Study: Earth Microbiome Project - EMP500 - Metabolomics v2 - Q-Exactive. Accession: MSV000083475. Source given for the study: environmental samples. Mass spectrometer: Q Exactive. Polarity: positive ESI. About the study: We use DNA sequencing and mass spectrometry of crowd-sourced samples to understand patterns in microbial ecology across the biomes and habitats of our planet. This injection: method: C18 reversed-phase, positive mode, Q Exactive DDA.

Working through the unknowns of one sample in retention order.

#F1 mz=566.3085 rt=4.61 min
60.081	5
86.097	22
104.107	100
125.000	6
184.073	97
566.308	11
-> Ion formula probably C26H49NO10P+.
Peak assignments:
  60.081 C3H10N+
  86.097 C5H12N+
  104.107 C5H14NO+
  125.000 C2H6O4P+
  184.073 C5H15NO4P+
  566.308 C26H49NO10P+ precursor

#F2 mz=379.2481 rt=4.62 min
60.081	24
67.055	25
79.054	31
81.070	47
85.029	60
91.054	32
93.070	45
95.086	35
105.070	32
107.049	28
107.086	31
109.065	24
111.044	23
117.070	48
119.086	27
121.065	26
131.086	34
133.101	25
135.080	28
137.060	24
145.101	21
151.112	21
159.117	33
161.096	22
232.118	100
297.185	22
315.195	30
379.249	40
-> Likely formula C22H34O5 ([M+H]+, ion C22H35O5+).
Peak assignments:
  67.055 C5H7+
  79.054 C6H7+
  81.070 C6H9+
  85.029 C4H5O2+
  91.054 C7H7+
  93.070 C7H9+
  95.086 C7H11+
  105.070 C8H9+
  107.049 C7H7O+
  107.086 C8H11+
  109.065 C7H9O+
  111.044 C6H7O2+
  117.070 C9H9+
  119.086 C9H11+
  121.065 C8H9O+
  135.080 C9H11O+
  137.060 C8H9O2+
  145.101 C11H13+
  151.112 C10H15O+
  159.117 C12H15+
  161.096 C11H13O+
  297.185 C20H25O2+ loss of C2H10O3
  315.195 C20H27O3+ loss of C2H8O2
  379.249 C22H35O5+ precursor

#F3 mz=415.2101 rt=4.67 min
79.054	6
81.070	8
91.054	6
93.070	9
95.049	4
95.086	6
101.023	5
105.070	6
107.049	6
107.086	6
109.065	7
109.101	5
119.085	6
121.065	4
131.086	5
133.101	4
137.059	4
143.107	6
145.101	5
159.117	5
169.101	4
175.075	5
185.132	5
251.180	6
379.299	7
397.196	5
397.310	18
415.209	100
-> Small ions: 169.101 C13H13+, 159.117 C12H15+, 145.101 C11H13+, 143.107 C8H15O2+, 121.065 C8H9O+, 119.085 C9H11+, 109.101 C8H13+, 109.065 C7H9O+, 107.086 C8H11+, 107.049 C7H7O+, 105.070 C8H9+, 101.023 C4H5O3+, 95.086 C7H11+, 95.049 C6H7O+, 93.070 C7H9+, 91.054 C7H7+, 81.070 C6H9+, 79.054 C6H7+. Possible markers: 91.054 (benzyl or tropylium). No formula scored well. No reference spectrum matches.

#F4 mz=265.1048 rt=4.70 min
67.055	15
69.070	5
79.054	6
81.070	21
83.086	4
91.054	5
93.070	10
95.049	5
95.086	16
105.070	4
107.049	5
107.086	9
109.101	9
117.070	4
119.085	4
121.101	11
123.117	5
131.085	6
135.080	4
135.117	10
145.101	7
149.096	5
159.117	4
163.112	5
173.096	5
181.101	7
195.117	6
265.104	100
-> Likely formula C12H18O5 ([M+Na]+, ion C12H18NaO5+).
Peak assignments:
  67.055 C5H7+
  69.070 C5H9+
  79.054 C6H7+
  81.070 C6H9+
  83.086 C6H11+
  91.054 C7H7+
  93.070 C7H9+
  95.049 C6H7O+
  95.086 C7H11+
  105.070 C8H9+
  107.049 C7H7O+
  107.086 C8H11+
  109.101 C8H13+
  117.070 C9H9+
  119.085 C9H11+
  121.101 C9H13+
  123.117 C9H15+
  135.080 C9H11O+
  135.117 C10H15+
  145.101 C11H13+
  149.096 C10H13O+
  163.112 C11H15O+
  173.096 C12H13O+ loss of H5NaO4
  265.104 C12H18NaO5+ precursor

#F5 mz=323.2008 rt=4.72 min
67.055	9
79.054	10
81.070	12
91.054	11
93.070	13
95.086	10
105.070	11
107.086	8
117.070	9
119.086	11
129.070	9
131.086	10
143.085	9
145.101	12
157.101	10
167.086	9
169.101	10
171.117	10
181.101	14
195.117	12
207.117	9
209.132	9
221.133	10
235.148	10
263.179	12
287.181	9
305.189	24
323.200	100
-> The ion is C22H27O2+.
Peak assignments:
  67.055 C5H7+
  79.054 C6H7+
  81.070 C6H9+
  91.054 C7H7+
  93.070 C7H9+
  95.086 C7H11+
  105.070 C8H9+
  107.086 C8H11+
  117.070 C9H9+
  119.086 C9H11+
  129.070 C10H9+
  143.085 C11H11+
  145.101 C11H13+
  157.101 C12H13+
  167.086 C13H11+
  169.101 C13H13+
  171.117 C13H15+
  181.101 C14H13+
  195.117 C15H15+
  207.117 C16H15+
  209.132 C16H17+
  221.133 C17H17+
  235.148 C18H19+ loss of C4H8O2
  263.179 C20H23+ loss of C2H4O2
  323.200 C22H27O2+ precursor

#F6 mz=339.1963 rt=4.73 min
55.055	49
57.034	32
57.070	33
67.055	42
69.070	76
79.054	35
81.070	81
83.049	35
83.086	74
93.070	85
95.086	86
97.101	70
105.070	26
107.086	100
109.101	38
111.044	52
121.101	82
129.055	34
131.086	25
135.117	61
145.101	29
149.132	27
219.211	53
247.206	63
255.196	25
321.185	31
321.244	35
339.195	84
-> Ion formula probably C22H27O3+. This scan alone may not settle the call.
Peak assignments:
  55.055 C4H7+
  57.034 C3H5O+
  57.070 C4H9+
  67.055 C5H7+
  69.070 C5H9+
  79.054 C6H7+
  81.070 C6H9+
  83.049 C5H7O+
  83.086 C6H11+
  93.070 C7H9+
  95.086 C7H11+
  97.101 C7H13+
  105.070 C8H9+
  107.086 C8H11+
  109.101 C8H13+
  111.044 C6H7O2+
  121.101 C9H13+
  129.055 C6H9O3+
  135.117 C10H15+
  145.101 C11H13+
  149.132 C11H17+
  321.185 C22H25O2+ loss of H2O
  339.195 C22H27O3+ precursor

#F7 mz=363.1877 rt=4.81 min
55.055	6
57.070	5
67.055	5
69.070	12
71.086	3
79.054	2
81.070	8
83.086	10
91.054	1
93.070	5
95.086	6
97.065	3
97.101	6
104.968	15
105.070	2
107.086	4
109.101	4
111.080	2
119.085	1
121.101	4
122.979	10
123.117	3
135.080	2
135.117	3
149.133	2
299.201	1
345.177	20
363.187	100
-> Losses from the precursor: H2O to 345.177. Small ions: 149.133 C11H17+, 135.117 C10H15+, 135.080 C9H11O+, 123.117 C9H15+, 121.101 C9H13+, 119.085 C9H11+, 111.080 C7H11O+, 109.101 C8H13+, 107.086 C8H11+, 105.070 C8H9+, 97.101 C7H13+, 97.065 C6H9O+, 95.086 C7H11+, 93.070 C7H9+, 91.054 C7H7+, 83.086 C6H11+, 81.070 C6H9+, 79.054 C6H7+, 71.086 C5H11+, 69.070 C5H9+, 67.055 C5H7+, 57.070 C4H9+, 55.055 C4H7+. No formula scored well. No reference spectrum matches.

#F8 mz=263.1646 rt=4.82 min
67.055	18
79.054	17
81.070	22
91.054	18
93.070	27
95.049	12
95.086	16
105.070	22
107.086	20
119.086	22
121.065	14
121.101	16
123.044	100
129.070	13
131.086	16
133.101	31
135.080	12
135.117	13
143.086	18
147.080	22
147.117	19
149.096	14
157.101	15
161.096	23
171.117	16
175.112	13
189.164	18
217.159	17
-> The ion is C16H23O3+. This scan alone may not settle the call.
Peak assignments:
  67.055 C5H7+
  79.054 C6H7+
  81.070 C6H9+
  91.054 C7H7+
  93.070 C7H9+
  95.049 C6H7O+
  95.086 C7H11+
  105.070 C8H9+
  107.086 C8H11+
  119.086 C9H11+
  121.065 C8H9O+
  121.101 C9H13+
  123.044 C7H7O2+
  129.070 C10H9+
  135.080 C9H11O+
  135.117 C10H15+
  143.086 C11H11+
  147.080 C10H11O+
  147.117 C11H15+
  149.096 C10H13O+
  157.101 C12H13+
  161.096 C11H13O+
  171.117 C13H15+ loss of C3H8O3
  175.112 C12H15O+ loss of C4H8O2
  189.164 C14H21+ loss of C2H2O3
  217.159 C15H21O+ loss of CH2O2
